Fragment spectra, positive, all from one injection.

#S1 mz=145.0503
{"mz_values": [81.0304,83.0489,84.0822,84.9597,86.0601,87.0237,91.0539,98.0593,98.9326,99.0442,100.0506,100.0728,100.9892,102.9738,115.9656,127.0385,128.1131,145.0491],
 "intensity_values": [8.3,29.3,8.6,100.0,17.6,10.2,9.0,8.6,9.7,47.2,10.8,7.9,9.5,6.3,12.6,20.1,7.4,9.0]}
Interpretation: Ion formula probably C6H9O4+. Some main peaks are unassigned, so the spectrum may be mixed. Observed at 0.7 min.

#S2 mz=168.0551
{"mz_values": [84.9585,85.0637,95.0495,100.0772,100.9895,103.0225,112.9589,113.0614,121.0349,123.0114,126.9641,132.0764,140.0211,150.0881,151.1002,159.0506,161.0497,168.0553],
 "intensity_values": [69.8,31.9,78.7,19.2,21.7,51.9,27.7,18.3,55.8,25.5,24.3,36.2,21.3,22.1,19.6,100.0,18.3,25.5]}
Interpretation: Low-mass fragments fit 95.0495 C6H7O+. Observed at 0.9 min.

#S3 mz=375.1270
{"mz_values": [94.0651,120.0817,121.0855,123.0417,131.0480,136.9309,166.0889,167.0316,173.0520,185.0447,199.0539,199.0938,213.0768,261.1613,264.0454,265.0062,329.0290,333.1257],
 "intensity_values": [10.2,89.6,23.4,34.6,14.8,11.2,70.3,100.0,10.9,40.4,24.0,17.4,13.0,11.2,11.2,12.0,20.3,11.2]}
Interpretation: Mass differences fit C6H8O6 to 199.0938. Low-mass fragments fit 94.0651 C6H8N+. Observed at 1.0 min.

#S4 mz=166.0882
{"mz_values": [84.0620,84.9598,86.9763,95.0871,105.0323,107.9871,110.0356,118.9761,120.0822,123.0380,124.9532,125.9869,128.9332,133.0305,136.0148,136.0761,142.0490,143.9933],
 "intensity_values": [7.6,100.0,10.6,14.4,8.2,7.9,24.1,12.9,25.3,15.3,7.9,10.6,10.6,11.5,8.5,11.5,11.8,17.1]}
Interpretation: Mass differences fit CH2O to 136.0761, CH2O2 to 120.0822. Low-mass fragments fit 136.0761 C8H10NO+. Observed at 1.5 min.

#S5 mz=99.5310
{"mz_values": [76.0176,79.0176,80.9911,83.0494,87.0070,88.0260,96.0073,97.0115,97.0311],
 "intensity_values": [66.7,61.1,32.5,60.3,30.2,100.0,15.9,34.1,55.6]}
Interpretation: Unknown. Observed at 2.4 min.

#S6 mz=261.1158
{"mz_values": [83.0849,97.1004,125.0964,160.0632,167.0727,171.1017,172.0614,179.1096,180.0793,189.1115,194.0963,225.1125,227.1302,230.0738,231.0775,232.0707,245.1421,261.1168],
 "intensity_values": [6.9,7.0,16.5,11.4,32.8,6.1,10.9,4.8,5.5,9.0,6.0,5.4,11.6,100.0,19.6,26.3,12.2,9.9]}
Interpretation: Tentatively 3-(4-chlorophenyl)-N-methyl-3-pyridin-2-ylpropan-1-amine, CNCCC(c1ccc(Cl)cc1)c1ccccn1 (C15H17ClN2, [M+H]+). Estimated probability 0.63. Observed at 2.9 min.
Structure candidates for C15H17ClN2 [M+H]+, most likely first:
3-(4-chlorophenyl)-N-methyl-3-pyridin-2-ylpropan-1-amine, CNCCC(c1ccc(Cl)cc1)c1ccccn1, p=63%
something else, p=37%
Annotated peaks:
83.0849 = C6H11+
97.1004 = C7H13+
167.0727 = C12H9N+•
230.0738 = C14H13ClN+ loss of CH5N
261.1168 = precursor

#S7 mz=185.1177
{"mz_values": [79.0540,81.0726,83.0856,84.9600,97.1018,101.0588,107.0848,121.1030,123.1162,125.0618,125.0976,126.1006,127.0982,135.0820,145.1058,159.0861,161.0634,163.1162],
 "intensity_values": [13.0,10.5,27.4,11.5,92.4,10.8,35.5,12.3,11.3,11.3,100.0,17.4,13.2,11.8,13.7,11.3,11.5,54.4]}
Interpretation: Composition C10H17O3+; not identified further. Some main peaks are unassigned, so the spectrum may be mixed. Observed at 3.4 min.

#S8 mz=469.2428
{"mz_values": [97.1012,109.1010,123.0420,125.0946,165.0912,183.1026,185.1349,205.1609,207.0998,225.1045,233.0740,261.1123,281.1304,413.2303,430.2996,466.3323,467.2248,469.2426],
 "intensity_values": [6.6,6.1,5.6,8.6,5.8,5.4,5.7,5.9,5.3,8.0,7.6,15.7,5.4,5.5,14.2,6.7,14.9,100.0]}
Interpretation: Low-mass fragments fit 165.0912 C10H13O2+, 109.1010 C8H13+, 97.1012 C7H13+. Observed at 3.8 min.

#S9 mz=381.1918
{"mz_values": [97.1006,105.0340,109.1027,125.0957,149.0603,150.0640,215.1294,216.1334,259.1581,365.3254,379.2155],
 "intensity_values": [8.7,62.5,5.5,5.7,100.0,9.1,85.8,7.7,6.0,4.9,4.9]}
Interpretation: Ion formula probably C20H29O7+. A better scan would help confirm this. Estimated probability 0.78. Observed at 4.3 min.
Annotated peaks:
97.1006 = C7H13+
105.0340 = C7H5O+
125.0957 = C8H13O+
149.0603 = C9H9O2+

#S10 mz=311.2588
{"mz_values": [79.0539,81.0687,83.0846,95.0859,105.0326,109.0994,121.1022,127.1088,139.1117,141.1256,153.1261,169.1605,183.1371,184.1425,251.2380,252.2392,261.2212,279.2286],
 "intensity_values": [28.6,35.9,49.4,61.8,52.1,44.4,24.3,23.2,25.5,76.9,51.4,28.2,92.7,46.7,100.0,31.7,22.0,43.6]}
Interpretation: Composition C19H35O3+; not identified further. Observed at 6.8 min.

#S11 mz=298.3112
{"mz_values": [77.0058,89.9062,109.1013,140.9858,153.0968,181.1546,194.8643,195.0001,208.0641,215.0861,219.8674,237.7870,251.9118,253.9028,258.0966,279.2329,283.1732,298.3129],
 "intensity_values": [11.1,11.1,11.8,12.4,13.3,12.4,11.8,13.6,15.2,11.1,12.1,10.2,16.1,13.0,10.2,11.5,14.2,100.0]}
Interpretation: No annotation. Observed at 7.6 min.

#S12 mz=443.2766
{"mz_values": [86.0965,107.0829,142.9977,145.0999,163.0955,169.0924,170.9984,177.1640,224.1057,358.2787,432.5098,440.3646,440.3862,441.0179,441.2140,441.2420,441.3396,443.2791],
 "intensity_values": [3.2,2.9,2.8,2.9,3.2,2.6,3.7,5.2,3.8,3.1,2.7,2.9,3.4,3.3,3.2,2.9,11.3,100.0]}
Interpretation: Low-mass fragments fit 142.9977 C5H3O5+, 86.0965 C5H12N+. Commonly read as 86.0965 (leucine or isoleucine immonium), though other structures fit. Observed at 8.0 min.

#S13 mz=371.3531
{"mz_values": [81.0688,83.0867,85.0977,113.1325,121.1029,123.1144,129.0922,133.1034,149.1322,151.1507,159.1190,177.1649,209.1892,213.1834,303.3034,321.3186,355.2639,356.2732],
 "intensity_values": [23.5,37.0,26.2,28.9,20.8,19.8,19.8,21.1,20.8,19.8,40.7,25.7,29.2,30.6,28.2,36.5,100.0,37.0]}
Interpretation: Composition C23H47O3+; not identified further. A better scan would help confirm this. Some main peaks are unassigned, so the spectrum may be mixed. Observed at 8.2 min.

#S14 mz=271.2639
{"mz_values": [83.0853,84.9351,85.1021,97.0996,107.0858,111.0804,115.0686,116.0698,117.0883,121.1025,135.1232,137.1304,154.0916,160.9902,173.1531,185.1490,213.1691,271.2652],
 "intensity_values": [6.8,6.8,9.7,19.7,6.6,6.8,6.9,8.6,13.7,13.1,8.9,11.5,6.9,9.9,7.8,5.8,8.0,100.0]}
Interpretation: Low-mass fragments fit 83.0853 C6H11+. Observed at 8.3 min.

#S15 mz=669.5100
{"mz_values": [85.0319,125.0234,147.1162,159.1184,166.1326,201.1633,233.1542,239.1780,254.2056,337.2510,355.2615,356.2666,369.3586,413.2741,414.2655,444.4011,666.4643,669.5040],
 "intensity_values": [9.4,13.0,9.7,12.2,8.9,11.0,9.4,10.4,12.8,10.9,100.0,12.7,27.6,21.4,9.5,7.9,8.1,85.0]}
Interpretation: Ion C40H70NaO6+, likely [M+Na]+ of C40H70O6; structure open. Another ion of the same compound would help confirm this. Estimated probability 0.83. Observed at 8.8 min.
Annotated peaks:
125.0234 = C6H5O3+
147.1162 = C11H15+
201.1633 = C15H21+
233.1542 = C15H21O2+
337.2510 = C22H34NaO+
355.2615 = C22H36NaO2+
669.5040 = precursor

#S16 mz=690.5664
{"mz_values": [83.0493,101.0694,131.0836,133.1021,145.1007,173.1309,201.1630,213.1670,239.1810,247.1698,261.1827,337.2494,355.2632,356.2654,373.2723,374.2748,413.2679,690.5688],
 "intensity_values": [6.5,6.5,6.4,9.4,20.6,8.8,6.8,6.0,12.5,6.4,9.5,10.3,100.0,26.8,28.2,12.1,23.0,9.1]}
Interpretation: Low-mass fragments fit 145.1007 C11H13+, 83.0493 C5H7O+. Observed at 8.9 min.

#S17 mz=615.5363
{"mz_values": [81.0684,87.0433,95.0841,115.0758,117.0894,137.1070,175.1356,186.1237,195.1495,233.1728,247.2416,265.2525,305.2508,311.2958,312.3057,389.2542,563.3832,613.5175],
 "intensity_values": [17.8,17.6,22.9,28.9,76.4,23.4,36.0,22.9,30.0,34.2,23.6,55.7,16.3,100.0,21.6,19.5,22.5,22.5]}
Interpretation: Ion formula probably C40H71O4+. Observed at 9.7 min.

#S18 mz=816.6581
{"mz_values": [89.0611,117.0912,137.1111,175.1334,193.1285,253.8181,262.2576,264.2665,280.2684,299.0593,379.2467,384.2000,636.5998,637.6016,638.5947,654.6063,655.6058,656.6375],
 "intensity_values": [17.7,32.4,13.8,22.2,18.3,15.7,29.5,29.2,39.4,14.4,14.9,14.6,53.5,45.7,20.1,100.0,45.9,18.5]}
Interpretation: Ion formula probably C46H90NO10+. Observed at 9.8 min.

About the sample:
Species: Homo sapiens
Instrument: maXis
Recent antibiotic use: <1 month
Clinical group: rotavirus vaccine responder
Material: stool
Extract: ethanol extraction
Title: CMI - UVA Fecal Metabolomics 10.11.2018
